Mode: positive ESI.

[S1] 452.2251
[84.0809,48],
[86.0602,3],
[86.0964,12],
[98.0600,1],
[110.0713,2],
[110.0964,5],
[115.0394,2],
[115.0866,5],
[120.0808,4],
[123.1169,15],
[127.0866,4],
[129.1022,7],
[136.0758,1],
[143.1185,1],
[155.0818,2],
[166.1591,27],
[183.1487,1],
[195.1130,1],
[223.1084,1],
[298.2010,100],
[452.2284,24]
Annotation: Likely formula C21H35NO8 ([M+Na]+, ion C21H35NNaO8+). This scan alone may not settle the call. (p = 0.73). Retention 146 s.
Chance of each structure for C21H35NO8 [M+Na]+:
COC(=O)CCC(=O)OCCN1C(C)(C)CC(OC(=O)CCC(=O)OC)CC1(C)C 0.37
not listed 0.63
Peaks:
m/z 452.2284 C21H35NNaO8+ precursor
m/z 298.2010 C16H28NO4+ (C5H7NaO4 lost)
m/z 166.1591 C11H20N+
m/z 123.1169 C9H15+
m/z 120.0808 C8H10N+
m/z 110.0964 C7H12N+
m/z 86.0964 C5H12N+
m/z 84.0809 C5H10N+

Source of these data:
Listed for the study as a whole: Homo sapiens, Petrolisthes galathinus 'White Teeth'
MS platform: Q Exactive
Method: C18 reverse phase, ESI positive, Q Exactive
Extract: methanol-water (1:1)
Study: phase2 1000 teeth
